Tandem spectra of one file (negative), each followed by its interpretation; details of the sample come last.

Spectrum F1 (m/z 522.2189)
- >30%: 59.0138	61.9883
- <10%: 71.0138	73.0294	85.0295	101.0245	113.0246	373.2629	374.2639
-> Small ions: 101.0245 C4H5O3-, 85.0295 C4H5O2-, 71.0138 C3H3O2-, 59.0138 C2H3O2-. Formula candidates: C26H38NO6P2- 0.35. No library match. Energy setting: 27.5.

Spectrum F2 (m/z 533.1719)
- >30%: 191.0560 [C7H11O6-]
- <10%: 85.0294 [C4H5O2-]	87.0087 [C3H3O3-]
-> Tentative composition C19H33O17-. (p = 0.82). Energy setting: 27.5.

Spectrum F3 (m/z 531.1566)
- >30%: 59.0137 [C2H3O2-]	71.0138 [C3H3O2-]	99.0088 [C4H3O3-]	112.9881 [C4HO4-]	173.0090 [C6H5O6-]	205.0347	325.1136 [C12H21O10-]
- 10-30%: 72.9929 [C2HO3-]	73.0292 [C3H5O2-]	85.0294 [C4H5O2-]	89.0246 [C3H5O3-]	101.0245 [C4H5O3-]	115.0035 [C4H3O4-]	129.0194 [C5H5O4-]	145.0145 [C5H5O5-]	193.0713 [C7H13O6-]
- <10%: 57.0344 [C3H5O-]	75.0085 [C2H3O3-]	83.0138 [C4H3O2-]	92.0433	111.0089 [C5H3O3-]	130.1028	142.9989 [C5H3O5-]	161.0446	163.0551 [C13H7-]	389.6955	429.0874
-> Tentative composition C19H31O17-. (p = 0.86). Energy setting: 27.5.

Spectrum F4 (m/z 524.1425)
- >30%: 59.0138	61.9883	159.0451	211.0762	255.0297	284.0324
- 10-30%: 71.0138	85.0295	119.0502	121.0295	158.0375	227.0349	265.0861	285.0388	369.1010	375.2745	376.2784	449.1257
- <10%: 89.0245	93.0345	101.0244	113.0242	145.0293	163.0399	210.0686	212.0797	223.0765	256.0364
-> Small ions: 113.0242 C5H5O3-, 101.0244 C4H5O3-, 93.0345 C6H5O-, 89.0245 C3H5O3-, 85.0295 C4H5O2-, 71.0138 C3H3O2-, 59.0138 C2H3O2-. No confident formula. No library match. Energy setting: 27.5.

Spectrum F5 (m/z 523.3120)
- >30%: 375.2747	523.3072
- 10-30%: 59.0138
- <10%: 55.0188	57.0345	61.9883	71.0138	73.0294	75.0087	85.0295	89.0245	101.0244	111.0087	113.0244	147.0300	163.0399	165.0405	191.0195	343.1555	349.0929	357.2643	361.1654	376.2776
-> Formula candidates: C25H47O11- 0.85. If C25H47O11-: fragment formulas: 375.2747 C20H39O6-, 357.2643 C20H37O5-, 191.0195 C6H7O7-, 165.0405 C5H9O6-, 147.0300 C5H7O5-, 111.0087 C5H3O3-, 101.0244 C4H5O3-, 89.0245 C3H5O3-, 85.0295 C4H5O2-, 75.0087 C2H3O3-, 71.0138 C3H3O2-, 59.0138 C2H3O2-, 55.0188 C3H3O-. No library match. Energy setting: 27.5.

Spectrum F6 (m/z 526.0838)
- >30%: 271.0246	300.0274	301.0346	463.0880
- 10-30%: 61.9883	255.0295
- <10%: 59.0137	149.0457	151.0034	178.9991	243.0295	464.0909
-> Small ions: 149.0457 C5H9O5-, 59.0137 C2H3O2-. No confident formula. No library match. Energy setting: 27.5.

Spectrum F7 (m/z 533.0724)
- >30%: 161.0244 [C9H5O3-]	177.0193 [C9H5O4-]	189.0193	311.0559 [C17H11O6-]	355.0455 [C18H11O8- (loss of C9H6O4)]
- 10-30%: 59.0138 [C2H3O2-]	133.0296 [C8H5O2-]	145.0295 [C9H5O2-]	233.0089	257.0816	268.0372 [C15H8O5-•]	284.0328 [C15H8O6-•]	296.0326	328.0223	339.0506 [C18H11O7- (loss of C9H6O5)]	387.1659	489.0819 [C26H17O10- (loss of CO2)]
- <10%: 71.0138 [C3H3O2-]	89.0397 [C7H5-]	105.0346 [C7H5O-]	117.0346 [C8H5O-]	137.0244 [C7H5O3-]	149.0244 [C8H5O3-]	163.1131	239.0349	240.0423	242.0586	299.0562 [C16H11O6-]
-> Tentative composition C27H17O12-. (p = 0.83). Energy setting: 27.5.

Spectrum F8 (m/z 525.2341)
- >30%: 59.0138 [C2H3O2-]
- <10%: 61.9883	71.0139	85.0295 [C4H5O2-]	87.0087	173.0457 [C7H9O5-]
-> Tentative composition C26H37O11-. (p = 0.58). Energy setting: 27.5.

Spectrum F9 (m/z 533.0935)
- >30%: 147.0451 [C9H7O2-]	161.0244 [C9H5O3-]	189.0192	191.0350 [C10H7O4-]	233.0091
- 10-30%: 119.0504 [C8H7O-]	129.0346 [C9H5O-]	267.0515 [C12H11O7-]
- <10%: 125.0245	149.0605	162.0294	205.0359 [C7H9O7-]	327.0854
-> Tentative composition C24H21O14-. (p = 0.55). Energy setting: 27.5.
Candidates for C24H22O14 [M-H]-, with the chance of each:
  21% 2,5-dicaffeoylaltraric acid, O=C(O)C(O)(C(=O)C=Cc1ccc(O)c(O)c1)C(O)C(O)C(O)(C(=O)O)C(=O)C=Cc1ccc(O)c(O)c1
  11% 3,5-dicaffeoylaltraric acid, O=C(O)C(O)C(O)(C(=O)C=Cc1ccc(O)c(O)c1)C(O)C(O)(C(=O)O)C(=O)C=Cc1ccc(O)c(O)c1
  10% O=C(O)C(O)C(O)C(O)(C(=O)C=Cc1ccc(O)c(O)c1)C(O)(C(=O)O)C(=O)C=Cc1ccc(O)c(O)c1
  58% none of these

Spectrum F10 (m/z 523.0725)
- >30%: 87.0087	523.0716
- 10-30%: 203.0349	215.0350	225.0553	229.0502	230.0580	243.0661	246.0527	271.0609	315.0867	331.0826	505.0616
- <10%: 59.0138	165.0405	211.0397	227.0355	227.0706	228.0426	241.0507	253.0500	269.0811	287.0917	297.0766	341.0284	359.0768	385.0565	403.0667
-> Precursor loses H2O to 505.0616. Small ions: 87.0087 C3H3O3-, 59.0138 C2H3O2-. Formula candidates: C14H23N2O17S- 0.08. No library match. Energy setting: 27.5.

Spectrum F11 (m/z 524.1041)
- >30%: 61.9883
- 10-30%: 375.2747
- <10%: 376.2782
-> Formula candidates: C22H22NO14- 0.73; C15H27NO17P- 0.08. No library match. Energy setting: 27.5.

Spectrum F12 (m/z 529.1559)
- >30%: 134.0373 [C8H6O2-•]	193.0504 [C10H9O4-]
- 10-30%: 149.0607 [C9H9O2-]	178.0270 [C9H6O4-•]	355.1030 [C16H19O9- (loss of C7H10O5)]	529.1556 [precursor]
- <10%: 137.0245 [C7H5O3-]	173.0454 [C7H9O5-]
-> Tentatively COc1cc(C=CC(=O)OC2CC(O)(C(=O)O)CC(O)C2O)ccc1OC1OC(CO)C(O)C(O)C1O or a related isomer (C23H30O14, [M-H]-). (p = 0.53). Energy setting: 27.5.
Candidates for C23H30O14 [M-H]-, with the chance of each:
  19% COc1cc(C=CC(=O)OC2CC(O)(C(=O)O)CC(O)C2O)ccc1OC1OC(CO)C(O)C(O)C1O
  3% COc1cc(C=CC(=O)OC2C(O)CC(O)(C(=O)O)CC2O)ccc1OC1OC(CO)C(O)C(O)C1O (in silico)
  78% none of these

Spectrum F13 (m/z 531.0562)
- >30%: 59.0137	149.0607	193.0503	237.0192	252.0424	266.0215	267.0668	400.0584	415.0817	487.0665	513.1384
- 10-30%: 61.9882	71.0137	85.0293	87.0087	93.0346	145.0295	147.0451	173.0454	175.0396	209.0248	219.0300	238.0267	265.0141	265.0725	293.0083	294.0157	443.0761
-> Precursor loses CO2 to 487.0665. Small ions: 93.0346 C6H5O-, 87.0087 C3H3O3-, 85.0293 C4H5O2-, 71.0137 C3H3O2-, 59.0137 C2H3O2-. Often a marker: 93.0346 (phenolate); isomers are possible. No confident formula. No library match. Energy setting: 27.5.

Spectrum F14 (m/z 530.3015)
- >30%: 255.2327 [C16H31O2-]	480.3092
- 10-30%: 78.9590
- <10%: 224.0694	256.2360	481.3124
-> Likely the lipid LPC 16:0 (C24H50NO7P, [M+Cl]-). (p = 0.85). Energy setting: 27.5.

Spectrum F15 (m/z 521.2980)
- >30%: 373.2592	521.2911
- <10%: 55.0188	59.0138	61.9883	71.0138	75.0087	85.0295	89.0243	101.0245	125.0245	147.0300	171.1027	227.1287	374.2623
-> Formula candidates: C25H45O11- 0.82; C26H41N4O7- 0.17. If C25H45O11-: main product ions: 373.2592 C20H37O6-, 171.1027 C9H15O3-, 147.0300 C5H7O5-, 125.0245 C6H5O3-, 101.0245 C4H5O3-, 85.0295 C4H5O2-, 71.0138 C3H3O2-, 59.0138 C2H3O2-, 55.0188 C3H3O-. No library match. Energy setting: 27.5.
